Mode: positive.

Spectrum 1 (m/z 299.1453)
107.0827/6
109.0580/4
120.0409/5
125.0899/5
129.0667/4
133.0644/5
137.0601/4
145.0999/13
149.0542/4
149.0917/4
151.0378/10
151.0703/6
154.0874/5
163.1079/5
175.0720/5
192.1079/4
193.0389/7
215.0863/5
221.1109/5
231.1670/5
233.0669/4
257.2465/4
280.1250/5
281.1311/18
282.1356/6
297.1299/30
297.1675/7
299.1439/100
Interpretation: Small ions: 149.0917 C5H13N2O3+. No confident formula. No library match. Retention 2.4 min.

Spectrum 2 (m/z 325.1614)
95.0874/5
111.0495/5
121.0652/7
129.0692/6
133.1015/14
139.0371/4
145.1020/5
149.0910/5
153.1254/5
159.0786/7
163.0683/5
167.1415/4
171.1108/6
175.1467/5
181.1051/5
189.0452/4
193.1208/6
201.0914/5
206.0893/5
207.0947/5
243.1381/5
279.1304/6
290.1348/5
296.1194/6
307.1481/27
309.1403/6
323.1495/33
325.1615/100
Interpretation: Tentative composition C15H26NaO6+. A better scan would help confirm this. Retention 2.8 min.

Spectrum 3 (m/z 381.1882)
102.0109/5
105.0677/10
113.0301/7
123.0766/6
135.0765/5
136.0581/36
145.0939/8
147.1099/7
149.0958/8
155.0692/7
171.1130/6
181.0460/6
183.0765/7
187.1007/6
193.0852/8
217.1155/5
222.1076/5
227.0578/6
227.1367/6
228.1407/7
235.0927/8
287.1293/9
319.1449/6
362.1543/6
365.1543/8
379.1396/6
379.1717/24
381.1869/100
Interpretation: Tentative composition C18H30NaO7+. A better scan would help confirm this. Retention 3.0 min.

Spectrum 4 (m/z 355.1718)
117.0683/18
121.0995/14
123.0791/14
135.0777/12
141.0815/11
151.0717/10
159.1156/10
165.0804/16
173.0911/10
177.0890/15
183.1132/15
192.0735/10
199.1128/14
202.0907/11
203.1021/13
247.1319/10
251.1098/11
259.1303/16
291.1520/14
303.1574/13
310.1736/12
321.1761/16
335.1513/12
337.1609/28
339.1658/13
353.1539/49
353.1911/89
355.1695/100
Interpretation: Mass differences fit H2O to 337.1609. Small ions: 173.0911 C7H13N2O3+. No confident formula. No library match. Retention 2.9 min.

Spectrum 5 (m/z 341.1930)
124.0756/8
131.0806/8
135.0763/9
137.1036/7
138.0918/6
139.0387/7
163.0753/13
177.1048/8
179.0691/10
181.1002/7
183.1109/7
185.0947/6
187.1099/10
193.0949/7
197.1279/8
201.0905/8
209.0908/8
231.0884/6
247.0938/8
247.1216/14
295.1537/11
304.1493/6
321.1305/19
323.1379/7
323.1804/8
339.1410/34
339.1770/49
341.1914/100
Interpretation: Small ions: 138.0918 C8H12NO+, 131.0806 C5H11N2O2+, 124.0756 C7H10NO+. No confident formula. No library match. Retention 3.0 min.

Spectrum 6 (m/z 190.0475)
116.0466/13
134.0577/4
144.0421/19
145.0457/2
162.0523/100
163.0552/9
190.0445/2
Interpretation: Mass differences fit CO to 162.0523, CH2O2 to 144.0421, C2H2O3 to 116.0466. Tentative formulas, best first: C8H9NNaO3+ (score 0.16, explains 77%). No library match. Retention 1.1 min.

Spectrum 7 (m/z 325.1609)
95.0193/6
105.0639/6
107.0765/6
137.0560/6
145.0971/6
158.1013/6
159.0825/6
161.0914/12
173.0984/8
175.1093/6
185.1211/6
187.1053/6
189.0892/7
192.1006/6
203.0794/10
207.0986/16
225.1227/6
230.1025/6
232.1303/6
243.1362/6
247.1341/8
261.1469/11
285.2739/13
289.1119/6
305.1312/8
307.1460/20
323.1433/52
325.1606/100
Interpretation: Tentative composition C15H26NaO6+. A better scan would help confirm this. Retention 2.8 min.

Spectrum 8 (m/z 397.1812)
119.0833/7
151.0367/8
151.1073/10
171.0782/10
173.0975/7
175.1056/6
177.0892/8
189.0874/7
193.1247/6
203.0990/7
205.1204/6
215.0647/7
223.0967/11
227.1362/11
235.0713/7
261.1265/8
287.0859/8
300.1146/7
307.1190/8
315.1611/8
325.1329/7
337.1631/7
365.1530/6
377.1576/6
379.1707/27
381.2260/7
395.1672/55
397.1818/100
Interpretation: Tentative composition C18H30NaO8+. A better scan would help confirm this. Retention 2.9 min.

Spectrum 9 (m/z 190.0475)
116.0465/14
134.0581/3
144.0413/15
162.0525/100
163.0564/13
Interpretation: Mass differences fit CO to 162.0525, CH2O2 to 144.0413, C2H2O3 to 116.0465. Tentative formulas, best first: C8H9NNaO3+ (score 0.11, explains 79%). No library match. Retention 1.3 min.

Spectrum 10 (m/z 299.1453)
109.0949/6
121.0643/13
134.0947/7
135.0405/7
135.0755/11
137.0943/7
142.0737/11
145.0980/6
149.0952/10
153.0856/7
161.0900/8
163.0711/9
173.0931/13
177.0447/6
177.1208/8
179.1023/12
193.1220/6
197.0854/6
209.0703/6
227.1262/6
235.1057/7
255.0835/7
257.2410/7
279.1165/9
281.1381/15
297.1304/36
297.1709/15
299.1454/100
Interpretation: Tentative composition C13H24NaO6+. A better scan would help confirm this. Retention 2.4 min.

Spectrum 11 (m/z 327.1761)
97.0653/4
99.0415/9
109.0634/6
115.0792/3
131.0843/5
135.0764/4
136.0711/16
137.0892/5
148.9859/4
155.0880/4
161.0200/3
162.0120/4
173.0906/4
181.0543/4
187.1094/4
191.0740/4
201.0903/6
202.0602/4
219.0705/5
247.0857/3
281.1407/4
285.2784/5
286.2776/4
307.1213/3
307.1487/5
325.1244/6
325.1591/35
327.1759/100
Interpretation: Small ions: 97.0653 C6H9O+. No confident formula. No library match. Retention 2.6 min.

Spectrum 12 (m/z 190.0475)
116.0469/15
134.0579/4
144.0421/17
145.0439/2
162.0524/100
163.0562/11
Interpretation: Mass differences fit CO to 162.0524, CH2O2 to 144.0421, C2H2O3 to 116.0469. Tentative formulas, best first: C8H9NNaO3+ (score 0.16, explains 77%). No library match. Retention 1.2 min.

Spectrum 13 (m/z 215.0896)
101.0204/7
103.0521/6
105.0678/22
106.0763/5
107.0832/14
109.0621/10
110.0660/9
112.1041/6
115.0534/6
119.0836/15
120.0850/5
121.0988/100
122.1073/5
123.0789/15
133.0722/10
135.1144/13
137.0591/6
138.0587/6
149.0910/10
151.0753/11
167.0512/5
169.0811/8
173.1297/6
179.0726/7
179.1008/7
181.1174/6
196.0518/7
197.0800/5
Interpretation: Tentative composition C8H16NaO5+. This ion alone may not settle the call. Retention 2.5 min.
Peak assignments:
101.0204 C2H6NaO3+ (loss of C6H10O2)
109.0621 C5H10NaO+ (loss of C3H6O4)
123.0789 C6H12NaO+ (loss of C2H4O4)
137.0591 C8H9O2+ (loss of H7NaO3)

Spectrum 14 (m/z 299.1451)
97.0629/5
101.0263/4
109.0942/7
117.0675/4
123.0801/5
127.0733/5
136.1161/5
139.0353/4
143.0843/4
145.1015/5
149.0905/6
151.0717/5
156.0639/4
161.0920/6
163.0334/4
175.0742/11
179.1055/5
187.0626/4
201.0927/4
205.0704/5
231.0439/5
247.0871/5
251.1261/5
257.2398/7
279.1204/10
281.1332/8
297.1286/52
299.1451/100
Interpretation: Tentative composition C13H24NaO6+. A better scan would help confirm this. Retention 2.3 min.

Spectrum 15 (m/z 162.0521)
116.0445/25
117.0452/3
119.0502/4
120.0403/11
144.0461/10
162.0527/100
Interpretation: Composition C7H9NNaO2+; not identified further. A better scan would help confirm this. Retention 1.2 min.

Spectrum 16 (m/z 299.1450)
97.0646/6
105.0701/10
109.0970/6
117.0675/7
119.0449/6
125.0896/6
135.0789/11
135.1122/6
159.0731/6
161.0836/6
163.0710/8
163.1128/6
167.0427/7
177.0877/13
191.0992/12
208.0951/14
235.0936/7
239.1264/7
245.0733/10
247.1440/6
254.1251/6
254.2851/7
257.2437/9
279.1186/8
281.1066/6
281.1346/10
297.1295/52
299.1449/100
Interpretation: Tentative composition C13H24NaO6+. A better scan would help confirm this. Retention 2.3 min.

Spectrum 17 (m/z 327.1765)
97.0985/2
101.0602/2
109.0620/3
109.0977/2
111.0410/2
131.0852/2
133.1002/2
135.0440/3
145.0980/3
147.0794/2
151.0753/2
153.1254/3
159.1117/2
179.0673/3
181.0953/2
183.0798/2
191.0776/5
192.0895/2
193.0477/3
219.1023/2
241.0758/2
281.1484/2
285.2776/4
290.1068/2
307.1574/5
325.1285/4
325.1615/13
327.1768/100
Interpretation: Small ions: 131.0852 C10H11+, 101.0602 C5H9O2+. No confident formula. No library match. Retention 2.6 min.

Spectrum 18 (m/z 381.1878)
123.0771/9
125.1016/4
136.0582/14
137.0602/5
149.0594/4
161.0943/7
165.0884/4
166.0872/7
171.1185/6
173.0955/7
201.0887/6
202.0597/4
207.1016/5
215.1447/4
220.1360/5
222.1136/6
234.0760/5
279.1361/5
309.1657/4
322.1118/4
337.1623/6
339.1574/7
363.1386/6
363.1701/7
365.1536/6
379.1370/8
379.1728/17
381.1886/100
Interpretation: Tentative composition C18H30NaO7+. A better scan would help confirm this. Retention 2.9 min.

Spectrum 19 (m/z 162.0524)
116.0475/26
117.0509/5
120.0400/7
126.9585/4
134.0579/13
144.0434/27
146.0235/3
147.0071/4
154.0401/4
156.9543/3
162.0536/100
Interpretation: Composition C7H9NNaO2+; not identified further. A better scan would help confirm this. Retention 1.3 min.

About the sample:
Species: Atta texana
Mass spectrometer: maXis
Material: fungus garden
Setting: fungus garden layer B
Method: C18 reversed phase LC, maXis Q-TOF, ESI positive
Extract: dichloromethane-methanol (2:1)
Title: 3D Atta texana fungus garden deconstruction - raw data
